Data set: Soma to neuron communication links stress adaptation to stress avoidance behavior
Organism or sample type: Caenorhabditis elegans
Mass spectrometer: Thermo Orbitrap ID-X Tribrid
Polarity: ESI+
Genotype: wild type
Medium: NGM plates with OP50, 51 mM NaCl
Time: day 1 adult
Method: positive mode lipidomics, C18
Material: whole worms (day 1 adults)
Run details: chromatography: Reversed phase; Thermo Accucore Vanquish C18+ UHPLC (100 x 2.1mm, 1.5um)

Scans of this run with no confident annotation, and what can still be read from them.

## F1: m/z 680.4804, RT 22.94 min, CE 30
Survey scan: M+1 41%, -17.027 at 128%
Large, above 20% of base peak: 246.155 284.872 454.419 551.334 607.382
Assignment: Ion formula probably C42H67NO4P+. A better scan would help confirm this.

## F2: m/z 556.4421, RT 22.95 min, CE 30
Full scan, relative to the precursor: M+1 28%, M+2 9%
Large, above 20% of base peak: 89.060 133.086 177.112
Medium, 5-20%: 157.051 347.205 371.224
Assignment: Fragment formulas: 133.086 C6H13O3+, 89.060 C4H9O2+. Likely Octaethylene glycol monododecyl ether, CCCCCCCCCCCCOCCOCCOCCOCCOCCOCCOCCOCCO or a close isomer (C28H58O9, [M+NH4]+). Class: Organooxygen compounds.
Possible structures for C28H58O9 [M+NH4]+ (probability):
  74% Octaethylene glycol monododecyl ether, CCCCCCCCCCCCOCCOCCOCCOCCOCCOCCOCCOCCO
  26% other

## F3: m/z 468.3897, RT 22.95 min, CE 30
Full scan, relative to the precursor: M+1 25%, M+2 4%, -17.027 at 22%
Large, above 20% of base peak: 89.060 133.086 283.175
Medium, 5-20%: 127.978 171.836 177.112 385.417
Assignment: C24H54NO7+; most likely C24H50O7 as [M+NH4]+. No structure assigned. Class: Organooxygen compounds.
Possible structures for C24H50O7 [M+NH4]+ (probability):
  15% Hexaethylene glycol monododecyl ether, CCCCCCCCCCCCOCCOCCOCCOCCOCCOCCO
  5% CCCCCCCCCCC(C)OCCOCCOCCOCCOCCOCCO (in silico)
  4% CCCCCCCC(CCCC)OCCOCCOCCOCCOCCOCCO
  76% other

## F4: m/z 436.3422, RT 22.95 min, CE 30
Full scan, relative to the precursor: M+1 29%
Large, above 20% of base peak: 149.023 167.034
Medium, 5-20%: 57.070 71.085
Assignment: Fragment formulas: 167.034 C8H7O4+, 149.023 C8H5O3+, 71.085 C5H11+, 57.070 C4H9+. C26H46NO4+; most likely C26H42O4 as [M+NH4]+. No structure assigned. Class: Benzene and substituted derivatives.
Possible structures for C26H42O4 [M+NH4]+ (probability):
  11% Dinonyl phthalate, CCCCCCCCCOC(=O)c1ccccc1C(=O)OCCCCCCCCC
  5% Octyl decyl phthalate, CCCCCCCCCCOC(=O)c1ccccc1C(=O)OCCCCCCCC
  4% 1-O-heptyl 2-O-undecyl benzene-1,2-dicarboxylate, CCCCCCCCCCCOC(=O)c1ccccc1C(=O)OCCCCCCC
  3% bis(2-ethylheptyl) benzene-1,2-dicarboxylate, CCCCCC(CC)COC(=O)c1ccccc1C(=O)OCC(CC)CCCCC
  77% other

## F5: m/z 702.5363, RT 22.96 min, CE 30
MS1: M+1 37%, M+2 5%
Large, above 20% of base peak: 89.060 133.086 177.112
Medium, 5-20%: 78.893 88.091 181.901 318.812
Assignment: C35H76NO12+; most likely C35H72O12 as [M+NH4]+. No structure assigned. Class: Organooxygen compounds.
Possible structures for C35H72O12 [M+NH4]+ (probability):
  46% CCCCCCCCCCCCCOCCOCCOCCOCCOCCOCCOCCOCCOCCOCCOCCO
  4% CC(C)CCCCCCCCCCOCCOCCOCCOCCOCCOCCOCCOCCOCCOCCOCCO
  50% other

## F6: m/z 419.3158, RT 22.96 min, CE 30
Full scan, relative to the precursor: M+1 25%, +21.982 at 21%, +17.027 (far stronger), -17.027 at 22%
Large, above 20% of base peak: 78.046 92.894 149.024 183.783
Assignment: Composition C26H43O4+; not identified further. A better scan would help confirm this. Much of the strong signal is not assigned to this ion.

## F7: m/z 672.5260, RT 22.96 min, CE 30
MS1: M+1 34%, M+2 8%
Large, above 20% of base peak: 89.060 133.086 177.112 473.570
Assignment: Tentatively CCCCCCCCCCCCCCOCCOCCOCCOCCOCCOCCOCCOCCOCCOCCO or a related isomer (C34H70O11, [M+NH4]+). Class: Organooxygen compounds.
Possible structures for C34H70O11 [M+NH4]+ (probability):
  68% CCCCCCCCCCCCCCOCCOCCOCCOCCOCCOCCOCCOCCOCCOCCO
  32% other

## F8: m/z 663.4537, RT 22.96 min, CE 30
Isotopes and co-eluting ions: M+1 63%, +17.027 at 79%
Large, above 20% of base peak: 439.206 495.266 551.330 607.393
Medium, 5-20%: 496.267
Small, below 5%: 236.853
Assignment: [M+H]+ of C42H63O4P, probably Tris(2,4-di-tert-butylphenyl)phosphate, CC(C)(C)c1ccc(OP(=O)(Oc2ccc(C(C)(C)C)cc2C(C)(C)C)Oc2ccc(C(C)(C)C)cc2C(C)(C)C)c(C(C)(C)C)c1.

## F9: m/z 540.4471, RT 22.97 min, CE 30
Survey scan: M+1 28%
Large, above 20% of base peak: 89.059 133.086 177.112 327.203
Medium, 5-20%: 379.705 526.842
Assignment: Tentatively CCCCCCCCCCCCCCOCCOCCOCCOCCOCCOCCOCCO or a related isomer (C28H58O8, [M+NH4]+). Class: Organooxygen compounds.
Possible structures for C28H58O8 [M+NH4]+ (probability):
  59% CCCCCCCCCCCCCCOCCOCCOCCOCCOCCOCCOCCO
  41% other

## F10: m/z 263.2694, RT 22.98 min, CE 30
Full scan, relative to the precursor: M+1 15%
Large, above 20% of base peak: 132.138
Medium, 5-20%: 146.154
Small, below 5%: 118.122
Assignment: Ion formula probably C14H35N2O2+. A better scan would help confirm this.

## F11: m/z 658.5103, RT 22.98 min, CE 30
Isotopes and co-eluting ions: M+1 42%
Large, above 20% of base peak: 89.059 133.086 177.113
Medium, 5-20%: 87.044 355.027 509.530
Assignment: C33H72NO11+; most likely C33H68O11 as [M+NH4]+. No structure assigned. Class: Organooxygen compounds.
Possible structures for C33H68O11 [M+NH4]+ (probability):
  23% C13-Alcohol-10-ethoxylate, CCCCCCCCCCCCCOCCOCCOCCOCCOCCOCCOCCOCCOCCOCCO
  20% CCCCCCCCCCCC(C)OCCOCCOCCOCCOCCOCCOCCOCCOCCOCCO
  5% CC(C)CCCCCCCCCCOCCOCCOCCOCCOCCOCCOCCOCCOCCOCCO
  52% other

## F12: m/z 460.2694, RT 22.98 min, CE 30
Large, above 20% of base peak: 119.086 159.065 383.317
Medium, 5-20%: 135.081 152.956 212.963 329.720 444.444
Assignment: Small ions: 159.065 C7H11O4+, 119.086 C9H11+. No formula scored well. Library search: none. The spectrum may be mixed.

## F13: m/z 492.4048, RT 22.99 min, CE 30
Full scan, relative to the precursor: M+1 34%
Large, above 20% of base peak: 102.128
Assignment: Ion formula probably C30H54NO4+.

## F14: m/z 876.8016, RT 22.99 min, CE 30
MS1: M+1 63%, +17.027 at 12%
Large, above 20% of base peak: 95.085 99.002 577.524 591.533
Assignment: Composition C55H106NO6+; not identified further.

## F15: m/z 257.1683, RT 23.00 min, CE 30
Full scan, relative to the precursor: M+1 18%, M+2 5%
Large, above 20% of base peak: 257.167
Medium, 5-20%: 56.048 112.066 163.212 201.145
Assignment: Ion formula probably C13H25N2OS+. A better scan would help confirm this.

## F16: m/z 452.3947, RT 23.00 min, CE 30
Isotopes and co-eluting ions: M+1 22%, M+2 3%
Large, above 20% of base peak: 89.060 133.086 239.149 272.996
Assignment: Tentatively CCCCCCCCCCCCCCOCCOCCOCCOCCOCCO or a related isomer (C24H50O6, [M+NH4]+). Class: Organooxygen compounds.
Possible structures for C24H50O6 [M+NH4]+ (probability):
  54% CCCCCCCCCCCCCCOCCOCCOCCOCCOCCO
  46% other

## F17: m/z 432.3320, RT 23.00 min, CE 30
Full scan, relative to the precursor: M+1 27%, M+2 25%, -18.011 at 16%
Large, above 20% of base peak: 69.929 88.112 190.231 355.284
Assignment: Ion formula probably C23H46NO6+. A better scan would help confirm this.

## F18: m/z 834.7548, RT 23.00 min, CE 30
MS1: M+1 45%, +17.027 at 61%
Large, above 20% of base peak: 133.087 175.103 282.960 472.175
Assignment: Ion formula probably C52H100NO6+. A better scan would help confirm this. Much of the strong signal is not assigned to this ion.

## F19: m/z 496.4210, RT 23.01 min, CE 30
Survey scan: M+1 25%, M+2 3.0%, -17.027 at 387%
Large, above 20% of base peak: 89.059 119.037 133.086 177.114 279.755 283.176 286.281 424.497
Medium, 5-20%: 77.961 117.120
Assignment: Ion formula probably C26H58NO7+. The call may need more than this one scan.

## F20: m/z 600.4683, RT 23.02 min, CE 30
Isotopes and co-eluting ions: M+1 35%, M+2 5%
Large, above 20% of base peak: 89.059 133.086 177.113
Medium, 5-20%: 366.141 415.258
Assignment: Likely Polidocanol, CCCCCCCCCCCCOCCOCCOCCOCCOCCOCCOCCOCCOCCO or a close isomer (C30H62O10, [M+NH4]+). Class: Organooxygen compounds.
Possible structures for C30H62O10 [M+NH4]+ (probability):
  72% Polidocanol, CCCCCCCCCCCCOCCOCCOCCOCCOCCOCCOCCOCCOCCO
  28% other

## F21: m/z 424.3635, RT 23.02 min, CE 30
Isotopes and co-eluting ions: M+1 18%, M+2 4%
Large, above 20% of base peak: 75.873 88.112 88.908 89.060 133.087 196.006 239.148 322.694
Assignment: Ion formula probably C22H50NO6+.

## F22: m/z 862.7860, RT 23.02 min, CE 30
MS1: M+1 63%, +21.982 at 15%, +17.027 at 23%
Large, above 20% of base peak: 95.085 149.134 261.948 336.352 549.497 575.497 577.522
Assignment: Composition C54H104NO6+; not identified further.

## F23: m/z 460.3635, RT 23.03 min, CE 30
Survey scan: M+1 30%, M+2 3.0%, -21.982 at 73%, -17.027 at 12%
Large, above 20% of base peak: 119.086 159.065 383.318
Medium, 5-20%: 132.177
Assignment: Ion formula probably C25H50NO6+.

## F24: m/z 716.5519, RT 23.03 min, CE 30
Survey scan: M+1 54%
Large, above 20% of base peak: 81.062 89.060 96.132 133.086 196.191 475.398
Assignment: Ion formula probably C36H78NO12+.

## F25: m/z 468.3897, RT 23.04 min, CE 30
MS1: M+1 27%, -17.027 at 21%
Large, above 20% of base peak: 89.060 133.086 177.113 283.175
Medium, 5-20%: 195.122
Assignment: Peaks explained: 283.175 C12H27O7+, 195.122 C8H19O5+. C24H54NO7+; most likely C24H50O7 as [M+NH4]+. No structure assigned. Class: Organooxygen compounds.
Possible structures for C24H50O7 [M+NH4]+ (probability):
  38% Hexaethylene glycol monododecyl ether, CCCCCCCCCCCCOCCOCCOCCOCCOCCOCCO
  5% CCCCCCCCCCC(C)OCCOCCOCCOCCOCCOCCO (in silico)
  57% other
